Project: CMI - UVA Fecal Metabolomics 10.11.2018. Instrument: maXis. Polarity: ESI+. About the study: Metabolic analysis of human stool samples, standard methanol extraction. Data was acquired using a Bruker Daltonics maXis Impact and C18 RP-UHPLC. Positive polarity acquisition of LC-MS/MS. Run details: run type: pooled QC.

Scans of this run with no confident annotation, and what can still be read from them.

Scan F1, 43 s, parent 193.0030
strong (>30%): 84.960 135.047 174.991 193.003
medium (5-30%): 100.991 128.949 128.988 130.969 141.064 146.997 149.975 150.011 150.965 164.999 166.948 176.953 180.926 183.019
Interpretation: Precursor loses H2O to 174.991, CH2O2 to 146.997.

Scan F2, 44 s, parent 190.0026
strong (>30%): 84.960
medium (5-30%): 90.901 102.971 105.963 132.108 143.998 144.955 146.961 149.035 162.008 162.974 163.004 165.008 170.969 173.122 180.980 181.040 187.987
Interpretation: Precursor loses CO to 162.008.

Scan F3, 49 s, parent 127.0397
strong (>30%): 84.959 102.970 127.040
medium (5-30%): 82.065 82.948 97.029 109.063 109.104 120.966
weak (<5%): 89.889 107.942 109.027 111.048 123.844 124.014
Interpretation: Best ion formula, uncertain: C6H7O3+. This scan alone may not settle the call.

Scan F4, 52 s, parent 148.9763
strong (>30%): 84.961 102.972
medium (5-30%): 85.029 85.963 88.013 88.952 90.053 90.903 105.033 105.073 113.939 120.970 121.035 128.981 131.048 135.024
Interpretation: Precursor loses H2O + NH3 to 113.939, CH2O2 + H2O to 84.961.

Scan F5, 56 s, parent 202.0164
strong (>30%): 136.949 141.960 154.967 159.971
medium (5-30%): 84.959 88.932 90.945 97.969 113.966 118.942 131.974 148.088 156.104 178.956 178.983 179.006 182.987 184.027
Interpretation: No annotation.

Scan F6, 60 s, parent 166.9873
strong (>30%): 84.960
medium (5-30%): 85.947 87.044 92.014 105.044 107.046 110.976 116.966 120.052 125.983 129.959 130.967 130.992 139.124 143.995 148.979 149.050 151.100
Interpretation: Likely inorganic or metal-containing ion. This scan alone may not settle the call. Estimated probability 0.78.

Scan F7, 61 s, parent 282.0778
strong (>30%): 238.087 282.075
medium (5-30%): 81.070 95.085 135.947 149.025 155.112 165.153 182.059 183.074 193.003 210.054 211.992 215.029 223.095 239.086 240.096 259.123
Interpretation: Precursor loses CO2 to 238.087.

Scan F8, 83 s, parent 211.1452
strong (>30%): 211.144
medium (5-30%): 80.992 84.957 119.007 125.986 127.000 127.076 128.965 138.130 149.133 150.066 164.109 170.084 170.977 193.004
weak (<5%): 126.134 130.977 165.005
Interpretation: Unknown.

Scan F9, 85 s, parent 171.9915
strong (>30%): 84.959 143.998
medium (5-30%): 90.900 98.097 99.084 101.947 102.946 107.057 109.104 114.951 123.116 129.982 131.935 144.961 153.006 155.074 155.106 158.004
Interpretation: Precursor loses C2H2O to 129.982.

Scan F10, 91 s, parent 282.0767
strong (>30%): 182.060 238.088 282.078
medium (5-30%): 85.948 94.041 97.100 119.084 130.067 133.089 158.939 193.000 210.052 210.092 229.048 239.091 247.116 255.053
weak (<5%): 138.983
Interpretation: Ion C16H12NO4+, likely [M+H]+ of C16H11NO4; structure open.

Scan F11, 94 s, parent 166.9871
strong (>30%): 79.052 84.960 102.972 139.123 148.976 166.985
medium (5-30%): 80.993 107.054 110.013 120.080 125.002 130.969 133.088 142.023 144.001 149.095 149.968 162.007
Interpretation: Likely inorganic or metal-containing ion. This scan alone may not settle the call. Estimated probability 0.78.

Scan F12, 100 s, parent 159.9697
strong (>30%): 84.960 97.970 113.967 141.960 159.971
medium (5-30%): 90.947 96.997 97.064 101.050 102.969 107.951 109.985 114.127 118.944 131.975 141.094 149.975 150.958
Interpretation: Best ion formula, uncertain: C4H2NO4S+.

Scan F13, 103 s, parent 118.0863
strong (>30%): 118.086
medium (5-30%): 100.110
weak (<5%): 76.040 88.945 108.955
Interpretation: Ion formula C5H12NO2+; adduct and structure open.

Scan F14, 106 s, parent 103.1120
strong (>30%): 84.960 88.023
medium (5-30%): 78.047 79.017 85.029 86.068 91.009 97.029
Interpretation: Ion C6H15O+, likely [M+H]+ of C6H14O; structure open. Much of the strong signal is not assigned to this ion.

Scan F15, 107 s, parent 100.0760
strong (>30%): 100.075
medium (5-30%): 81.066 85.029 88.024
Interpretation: Best ion formula, uncertain: C5H10NO+.

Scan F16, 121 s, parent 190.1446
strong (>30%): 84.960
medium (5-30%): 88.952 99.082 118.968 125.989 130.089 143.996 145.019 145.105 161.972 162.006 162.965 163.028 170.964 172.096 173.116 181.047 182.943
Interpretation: Best ion formula, uncertain: C9H20NO3+. Much of the strong signal is not assigned to this ion.

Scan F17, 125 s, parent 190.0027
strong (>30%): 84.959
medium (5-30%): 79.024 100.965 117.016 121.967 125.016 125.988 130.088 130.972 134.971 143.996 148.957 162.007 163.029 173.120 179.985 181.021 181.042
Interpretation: Likely inorganic or metal-containing ion. This scan alone may not settle the call. Estimated probability 0.78.

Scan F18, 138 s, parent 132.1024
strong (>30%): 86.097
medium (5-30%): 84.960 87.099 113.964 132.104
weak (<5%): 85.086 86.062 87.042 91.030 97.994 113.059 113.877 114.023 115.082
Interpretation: Tentatively Leucine, CC(C)CC(N)C(=O)O or a related isomer (C6H13NO2, [M+H]+). Class: Carboxylic acids and derivatives. This scan alone may not settle the call. Estimated probability 0.57.
Ranked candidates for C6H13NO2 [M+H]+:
Leucine, CC(C)CC(N)C(=O)O: 0.57
Isoleucine, CCC(C)C(N)C(=O)O: 0.05
none of these: 0.38
Peaks:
m/z 86.097 C5H12N+ (loss of CH2O2)

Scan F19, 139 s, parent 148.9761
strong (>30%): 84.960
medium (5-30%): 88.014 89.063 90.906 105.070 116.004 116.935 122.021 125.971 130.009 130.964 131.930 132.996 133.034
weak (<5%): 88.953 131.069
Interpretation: Likely iron adduct ion: FeC2H7NO3+. This scan alone may not settle the call. Estimated probability 0.88.

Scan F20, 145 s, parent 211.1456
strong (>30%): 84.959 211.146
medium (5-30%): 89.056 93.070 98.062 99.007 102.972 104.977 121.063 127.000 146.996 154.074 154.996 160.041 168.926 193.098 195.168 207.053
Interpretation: No confident match or formula.

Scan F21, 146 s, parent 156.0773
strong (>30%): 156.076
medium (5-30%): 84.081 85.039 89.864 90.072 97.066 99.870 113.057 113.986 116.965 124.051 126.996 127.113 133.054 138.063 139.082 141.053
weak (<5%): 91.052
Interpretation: Ion C6H10N3O2+, likely [M+H]+ of C6H9N3O2; structure open.

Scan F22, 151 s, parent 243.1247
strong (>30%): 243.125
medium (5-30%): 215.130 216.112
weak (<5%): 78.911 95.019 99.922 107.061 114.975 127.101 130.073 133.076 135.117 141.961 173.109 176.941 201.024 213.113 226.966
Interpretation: Best ion formula, uncertain: C13H15N4O+.

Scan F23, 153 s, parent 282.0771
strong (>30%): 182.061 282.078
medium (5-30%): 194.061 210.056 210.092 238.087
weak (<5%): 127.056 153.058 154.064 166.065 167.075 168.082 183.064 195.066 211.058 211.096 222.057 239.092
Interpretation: Ion C16H12NO4+, likely [M+H]+ of C16H11NO4; structure open. Estimated probability 0.75.
Peaks:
m/z 282.078 C16H12NO4+ (precursor)
m/z 238.087 C15H12NO2+ (loss of CO2)
m/z 210.092 C14H12NO+ (loss of C2O3)
m/z 210.056 C13H8NO2+ (loss of C3H4O2)
m/z 194.061 C13H8NO+ (loss of C3H4O3)
m/z 182.061 C12H8NO+ (loss of C4H4O3)
m/z 154.064 C11H8N+ (loss of C5H4O4)

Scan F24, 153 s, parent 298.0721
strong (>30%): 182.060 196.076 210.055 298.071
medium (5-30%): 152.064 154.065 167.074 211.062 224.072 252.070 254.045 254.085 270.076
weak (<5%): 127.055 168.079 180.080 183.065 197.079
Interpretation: Ion C16H12NO5+, likely [M+H]+ of C16H11NO5; structure open. Estimated probability 0.71.
Peaks:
m/z 298.071 C16H12NO5+ (precursor)
m/z 270.076 C15H12NO4+ (loss of CO)
m/z 254.045 C14H8NO4+ (loss of C2H4O)
m/z 224.072 C14H10NO2+ (loss of C2H2O3)
m/z 210.055 C13H8NO2+ (loss of C3H4O3)
m/z 196.076 C13H10NO+ (loss of C3H2O4)
m/z 182.060 C12H8NO+ (loss of C4H4O4)
m/z 180.080 C13H10N+ (loss of C3H2O5)
m/z 167.074 C12H9N+•
m/z 154.065 C11H8N+ (loss of C5H4O5)
m/z 127.055 C10H7+ (loss of C6H5NO5)

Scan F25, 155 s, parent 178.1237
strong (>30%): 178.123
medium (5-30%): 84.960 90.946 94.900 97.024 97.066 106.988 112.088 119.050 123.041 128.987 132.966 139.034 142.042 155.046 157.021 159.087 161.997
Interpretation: Ion formula C11H16NO+; adduct and structure open. This scan alone may not settle the call.
